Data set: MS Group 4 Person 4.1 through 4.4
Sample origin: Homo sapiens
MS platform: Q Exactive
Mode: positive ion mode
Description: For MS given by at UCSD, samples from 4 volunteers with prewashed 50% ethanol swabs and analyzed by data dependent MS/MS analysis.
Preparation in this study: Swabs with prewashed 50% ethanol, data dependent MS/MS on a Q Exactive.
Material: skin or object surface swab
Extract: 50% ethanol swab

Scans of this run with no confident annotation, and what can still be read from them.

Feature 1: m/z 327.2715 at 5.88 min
strong (>30%): 327.2714 [C20H39OS+ precursor]
medium (5-30%): 77.0062 [C2H5OS+] 81.0704 [C6H9+] 83.0861 [C6H11+] 85.1017 [C6H13+] 95.0860 [C7H11+] 97.1016 [C7H13+] 109.1014 [C8H13+] 111.1171 [C8H15+] 123.1170 [C9H15+]
weak (<5%): 89.0602 91.0216 [C3H7OS+] 105.0373 [C4H9OS+] 119.0541 125.1326 [C9H17+] 133.0684 [C6H13OS+ (loss of C14H26)] 137.1324 [C10H17+ (loss of C10H22OS)] 203.1493
ID: Best ion formula, uncertain: C20H39OS+. Estimated probability 0.59.

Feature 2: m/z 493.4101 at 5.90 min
strong (>30%): 89.0602 133.0860
medium (5-30%): 85.1017 [C6H13+] 87.0446 [C4H7O2+] 90.0635 177.1121 239.1486 [C10H23O6+] 283.1750 [C12H27O7+] 283.2628 369.2978 413.3234 449.3837 [C25H53O6+ (loss of C2H4O)]
weak (<5%): 83.0861 97.1017 [C7H13+] 107.0707 117.0912 134.0892 414.3266
ID: [M+H]+ of C27H56O7; a weak lead is CCCCCCCCCCCCCCCOCCOCCOCCOCCOCCOCCO or something close to it. Class: Organooxygen compounds. Estimated probability 0.53.
Chance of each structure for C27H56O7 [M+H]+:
- CCCCCCCCCCCCCCCOCCOCCOCCOCCOCCOCCO (53%)
- something else (47%)

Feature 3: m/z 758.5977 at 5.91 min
strong (>30%): 85.1017 [C6H13+] 89.0602 [C4H9O2+] 117.0912 [C6H13O2+] 133.0860 283.2629 [C18H35O2+]
medium (5-30%): 83.0861 [C6H11+] 87.0446 [C4H7O2+] 97.1016 [C7H13+] 101.0601 [C5H9O2+] 103.0393 [C4H7O3+] 111.1171 [C8H15+] 115.0756 [C6H11O2+] 161.1172 [C8H17O3+] 175.1328 [C9H19O3+] 177.1121 257.2473 [C16H33O2+] 284.2664
weak (<5%): 131.1067 [C7H15O2+]
ID: [M+NH4]+ of C39H80O12; a weak lead is CCCCCCCCCCCCCCCCCOCCOCCOCCOCCOCCOCCOCCOCCOCCOCCOCCO or something close to it. Class: Organooxygen compounds. Estimated probability 0.51.

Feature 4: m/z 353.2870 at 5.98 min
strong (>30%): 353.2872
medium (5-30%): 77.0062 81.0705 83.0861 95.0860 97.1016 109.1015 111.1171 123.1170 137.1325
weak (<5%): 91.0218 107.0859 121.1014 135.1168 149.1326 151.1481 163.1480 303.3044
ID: By mass alone: 163.1480 C12H19+, 151.1481 C11H19+, 149.1326 C11H17+, 137.1325 C10H17+, 135.1168 C10H15+, 123.1170 C9H15+, 121.1014 C9H13+, 111.1171 C8H15+, 109.1015 C8H13+, 107.0859 C8H11+, 97.1016 C7H13+, 95.0860 C7H11+, 83.0861 C6H11+, 81.0705 C6H9+. Formula candidates: C22H41OS+ (score 0.29, explains 100%).

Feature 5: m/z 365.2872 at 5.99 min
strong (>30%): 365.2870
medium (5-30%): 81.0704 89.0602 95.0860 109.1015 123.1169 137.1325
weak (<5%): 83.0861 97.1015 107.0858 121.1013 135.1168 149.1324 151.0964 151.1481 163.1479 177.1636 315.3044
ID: By mass alone: 163.1479 C12H19+, 151.1481 C11H19+, 149.1324 C11H17+, 137.1325 C10H17+, 135.1168 C10H15+, 123.1169 C9H15+, 121.1013 C9H13+, 109.1015 C8H13+, 107.0858 C8H11+, 97.1015 C7H13+, 95.0860 C7H11+, 89.0602 C4H9O2+, 83.0861 C6H11+, 81.0704 C6H9+.

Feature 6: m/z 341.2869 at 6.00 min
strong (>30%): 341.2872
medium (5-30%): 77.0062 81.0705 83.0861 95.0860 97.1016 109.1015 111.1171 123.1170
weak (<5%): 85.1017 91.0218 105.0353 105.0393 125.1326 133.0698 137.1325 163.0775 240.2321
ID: By mass alone: 137.1325 C10H17+, 125.1326 C9H17+, 123.1170 C9H15+, 111.1171 C8H15+, 109.1015 C8H13+, 97.1016 C7H13+, 95.0860 C7H11+, 85.1017 C6H13+, 83.0861 C6H11+, 81.0705 C6H9+. Formula candidates: C21H41OS+ (score 0.45, explains 78%).

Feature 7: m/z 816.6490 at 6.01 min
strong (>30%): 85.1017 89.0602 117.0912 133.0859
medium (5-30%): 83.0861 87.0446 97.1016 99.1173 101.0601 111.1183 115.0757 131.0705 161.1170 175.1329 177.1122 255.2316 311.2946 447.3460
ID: By mass alone: 131.0705 C6H11O3+, 117.0912 C6H13O2+, 115.0757 C6H11O2+, 101.0601 C5H9O2+, 99.1173 C7H15+, 97.1016 C7H13+, 89.0602 C4H9O2+, 87.0446 C4H7O2+, 85.1017 C6H13+, 83.0861 C6H11+.

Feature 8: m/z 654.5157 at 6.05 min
strong (>30%): 311.2940 [C20H39O2+]
medium (5-30%): 89.0602 133.0859 312.2972
weak (<5%): 85.1017 87.0445 117.0911 177.1120 313.3006
ID: Likely CCCCCCCCCCCCCCCCCC(=O)OCCOCCOCCOCCOCCOCCOCCOCCO or a close isomer (C34H68O10, [M+NH4]+). Class: Fatty Acyls. Estimated probability 0.74.
Chance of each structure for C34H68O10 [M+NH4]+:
- CCCCCCCCCCCCCCCCCC(=O)OCCOCCOCCOCCOCCOCCOCCOCCO (74%)
- something else (26%)

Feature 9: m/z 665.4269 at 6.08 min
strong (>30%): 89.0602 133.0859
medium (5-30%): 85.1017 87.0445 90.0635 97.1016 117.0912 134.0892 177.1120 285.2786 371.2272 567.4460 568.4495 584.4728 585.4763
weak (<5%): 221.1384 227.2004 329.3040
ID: By mass alone: 117.0912 C6H13O2+, 97.1016 C7H13+, 89.0602 C4H9O2+, 87.0445 C4H7O2+, 85.1017 C6H13+.

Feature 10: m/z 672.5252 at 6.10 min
strong (>30%): 89.0602 [C4H9O2+] 133.0859
medium (5-30%): 83.0861 [C6H11+] 85.1017 [C6H13+] 87.0446 [C4H7O2+] 97.1016 [C7H13+] 101.0601 [C5H9O2+] 109.1014 [C8H13+] 117.0912 [C6H13O2+] 125.0961 [C8H13O+] 177.1120 189.1120 [C9H17O4+] 227.1275 [C12H19O4+] 399.2371 467.3721 483.3680
weak (<5%): 115.0756 [C6H11O2+] 131.0703 [C6H11O3+]
ID: Likely formula C34H70O11 ([M+NH4]+, ion C34H74NO11+). Class: Organooxygen compounds. Estimated probability 0.75.
Chance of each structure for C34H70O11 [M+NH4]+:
- CCCCCCCCCCCCCCOCCOCCOCCOCCOCCOCCOCCOCCOCCOCCO (21%)
- something else (79%)

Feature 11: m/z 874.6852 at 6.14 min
strong (>30%): 85.1018 [C6H13+] 89.0602 [C4H9O2+] 117.0912 [C6H13O2+] 133.0860
medium (5-30%): 83.0869 87.0446 [C4H7O2+] 97.1027 101.0601 [C5H9O2+] 103.0758 [C5H11O2+] 115.0755 [C6H11O2+] 131.0704 [C6H11O3+] 161.1175 [C8H17O3+] 175.1329 [C9H19O3+] 177.1121 285.2793 [C18H37O2+] 311.2942 [C20H39O2+] 312.2969 447.3465 [C28H47O4+]
ID: Likely formula C45H92O14 ([M+NH4]+, ion C45H96NO14+). Class: Organooxygen compounds. Estimated probability 0.79.
Chance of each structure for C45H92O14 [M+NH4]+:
- CCCCCCCCCCCCCCOCCOCCOCCOCC(C)OCC(C)OCC(C)OCC(C)OCC(C)OCCOCCOCCOCCOCCO (in silico) (9%)
- CCCCCCCCCCCCCCOCCOCCOCC(C)OCC(C)OCC(C)OCC(C)OCC(C)OCCOCCOCCOCCOCCOCCO (in silico) (3%)
- something else (88%)

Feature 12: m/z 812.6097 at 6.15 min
strong (>30%): 199.1692 [C12H23O2+] 227.2003 [C14H27O2+]
medium (5-30%): 89.0602 [C4H9O2+] 133.0859 171.1378 [C10H19O2+] 200.1725 228.2037 255.2315 [C16H31O2+]
weak (<5%): 85.1017 87.0446 95.0859 101.0601 117.0912 172.1413 185.1534 256.2350 309.2783 812.6106 [C42H86NO13+ precursor]
ID: Likely CCCCCCCCCCCC(=O)OCCOCCOCCOCCOCCOCCOCCOCCOCCOCCOC(=O)CCCCCCCCC or a close isomer (C42H82O13, [M+NH4]+). Class: Glycerolipids. Estimated probability 0.75.
Chance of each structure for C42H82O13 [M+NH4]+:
- CCCCCCCCCCCC(=O)OCCOCCOCCOCCOCCOCCOCCOCCOCCOCCOC(=O)CCCCCCCCC (75%)
- something else (25%)

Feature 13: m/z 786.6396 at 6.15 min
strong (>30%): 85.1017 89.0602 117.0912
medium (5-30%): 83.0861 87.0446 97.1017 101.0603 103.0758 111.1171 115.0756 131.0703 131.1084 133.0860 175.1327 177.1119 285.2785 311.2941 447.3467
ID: By mass alone: 117.0912 C6H13O2+, 115.0756 C6H11O2+, 111.1171 C8H15+, 103.0758 C5H11O2+, 101.0603 C5H9O2+, 97.1017 C7H13+, 89.0602 C4H9O2+, 87.0446 C4H7O2+, 85.1017 C6H13+, 83.0861 C6H11+.

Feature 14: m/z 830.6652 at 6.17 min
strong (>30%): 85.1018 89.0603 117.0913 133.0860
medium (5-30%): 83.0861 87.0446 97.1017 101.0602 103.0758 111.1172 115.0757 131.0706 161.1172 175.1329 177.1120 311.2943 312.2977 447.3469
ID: By mass alone: 131.0706 C6H11O3+, 117.0913 C6H13O2+, 115.0757 C6H11O2+, 111.1172 C8H15+, 103.0758 C5H11O2+, 101.0602 C5H9O2+, 97.1017 C7H13+, 89.0603 C4H9O2+, 87.0446 C4H7O2+, 85.1018 C6H13+, 83.0861 C6H11+.

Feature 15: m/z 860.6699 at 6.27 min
strong (>30%): 89.0602 [C4H9O2+] 101.0601 [C5H9O2+] 133.0860
medium (5-30%): 83.0861 [C6H11+] 85.1017 [C6H13+] 87.0446 [C4H7O2+] 97.1016 [C7H13+] 115.0756 [C6H11O2+] 117.0912 [C6H13O2+] 131.0704 [C6H11O3+] 173.1559 175.1330 [C9H19O3+] 177.1121 309.2787 [C20H37O2+] 447.3456 [C28H47O4+]
weak (<5%): 90.0636 221.1384 [C10H21O5+] 860.6739 [C44H94NO14+ precursor]
ID: [M+NH4]+ of C44H90O14; a weak lead is CCCCCCCCCCCCCCCCCCOCCOCCOCCOCCOCCOCCOCCOCCOCCOCCOCCOCCOCCO or something close to it. Class: Organooxygen compounds. Estimated probability 0.56.
Chance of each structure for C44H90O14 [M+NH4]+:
- CCCCCCCCCCCCCCCCCCOCCOCCOCCOCCOCCOCCOCCOCCOCCOCCOCCOCCOCCO (56%)
- something else (44%)

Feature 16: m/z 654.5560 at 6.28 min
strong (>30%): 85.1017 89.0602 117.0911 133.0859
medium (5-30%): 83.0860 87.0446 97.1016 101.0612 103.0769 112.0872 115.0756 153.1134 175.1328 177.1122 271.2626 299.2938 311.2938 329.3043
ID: By mass alone: 153.1134 C7H13N4+, 117.0911 C6H13O2+, 115.0756 C6H11O2+, 97.1016 C7H13+, 89.0602 C4H9O2+, 87.0446 C4H7O2+, 85.1017 C6H13+, 83.0860 C6H11+.

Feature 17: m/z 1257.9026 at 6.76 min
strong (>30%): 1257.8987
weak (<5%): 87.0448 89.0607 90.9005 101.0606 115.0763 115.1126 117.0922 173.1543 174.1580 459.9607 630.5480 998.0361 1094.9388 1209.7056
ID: By mass alone: 173.1543 C10H21O2+, 115.1126 C7H15O+, 101.0606 C5H9O2+, 87.0448 C4H7O2+.

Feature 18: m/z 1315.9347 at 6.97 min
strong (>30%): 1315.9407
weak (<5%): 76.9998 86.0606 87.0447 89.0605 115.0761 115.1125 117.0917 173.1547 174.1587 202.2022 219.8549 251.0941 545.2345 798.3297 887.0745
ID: By mass alone: 173.1547 C10H21O2+, 117.0917 C6H13O2+, 115.1125 C7H15O+, 115.0761 C6H11O2+, 89.0605 C4H9O2+, 87.0447 C4H7O2+, 86.0606 C4H8NO+.

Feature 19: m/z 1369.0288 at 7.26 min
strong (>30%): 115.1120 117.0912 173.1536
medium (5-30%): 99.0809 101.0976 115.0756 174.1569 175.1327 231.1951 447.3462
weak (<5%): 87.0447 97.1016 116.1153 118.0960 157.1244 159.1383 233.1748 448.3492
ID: By mass alone: 117.0912 C6H13O2+, 115.1120 C7H15O+, 115.0756 C6H11O2+, 99.0809 C6H11O+.

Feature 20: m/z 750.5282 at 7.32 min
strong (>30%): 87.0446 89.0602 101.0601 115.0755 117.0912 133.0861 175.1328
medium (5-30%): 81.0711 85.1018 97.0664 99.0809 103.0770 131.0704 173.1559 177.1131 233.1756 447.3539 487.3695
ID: Formula candidates: C39H77NO10P+ (score 0.67, explains 78%). If right, neutral C39H76NO10P, [M+H]+. If C39H77NO10P+: assigned ions: 233.1756 C12H25O4+, 175.1328 C9H19O3+, 131.0704 C6H11O3+, 117.0912 C6H13O2+, 115.0755 C6H11O2+, 101.0601 C5H9O2+, 99.0809 C6H11O+, 87.0446 C4H7O2+, 85.1018 C6H13+.

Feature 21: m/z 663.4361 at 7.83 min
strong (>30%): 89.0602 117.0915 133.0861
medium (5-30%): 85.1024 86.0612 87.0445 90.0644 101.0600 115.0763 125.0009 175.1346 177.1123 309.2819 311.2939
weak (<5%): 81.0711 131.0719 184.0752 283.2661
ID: By mass alone: 117.0915 C6H13O2+, 115.0763 C6H11O2+, 101.0600 C5H9O2+, 89.0602 C4H9O2+, 87.0445 C4H7O2+.

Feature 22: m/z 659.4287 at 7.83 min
strong (>30%): 89.0602 133.0859
medium (5-30%): 85.1024 86.0612 87.0446 [C4H7O2+] 101.0600 [C5H9O2+] 117.0913 [C6H13O2+] 125.0013 169.0280 177.1122 227.2036 309.2829 311.2952 [C20H39O2+]
weak (<5%): 83.0867 95.0870 115.0762 [C6H11O2+] 175.1341 205.0184
ID: Best ion formula, uncertain: C42H59O6+. Estimated probability 0.86.
Chance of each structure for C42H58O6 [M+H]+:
- Fucoxanthin, CC(=O)OC1CC(C)(C)C(=C=CC(C)=CC=CC(C)=CC=CC=C(C)C=CC=C(C)C(=O)CC23OC2(C)CC(O)CC3(C)C)C(C)(O)C1 (21%)
- something else (79%)

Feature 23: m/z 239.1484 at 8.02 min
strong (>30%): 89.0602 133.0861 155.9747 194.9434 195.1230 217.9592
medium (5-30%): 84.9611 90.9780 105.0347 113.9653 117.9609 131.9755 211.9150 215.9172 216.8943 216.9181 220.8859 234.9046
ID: [M+H]+ of C10H22O6; a weak lead is pentaethylene glycol, OCCOCCOCCOCCOCCO or something close to it. Much of the strong signal is not assigned to this ion.

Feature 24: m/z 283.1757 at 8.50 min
strong (>30%): 89.0602 [C4H9O2+ (loss of C8H18O5)] 133.0860 239.1494 [C10H23O6+ (loss of C2H4O)]
medium (5-30%): 85.1023 [C6H13+ (loss of C6H14O7)] 97.1022 [C7H13+ (loss of C5H14O7)] 107.0508 116.8603 121.1024 177.1138 208.8862 231.9009
weak (<5%): 95.0960
ID: Likely Hexaethylene glycol, OCCOCCOCCOCCOCCOCCO or a close isomer (C12H26O7, [M+H]+). Class: Organooxygen compounds. Estimated probability 0.83.
Chance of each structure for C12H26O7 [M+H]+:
- Hexaethylene glycol, OCCOCCOCCOCCOCCOCCO (43%)
- something else (57%)
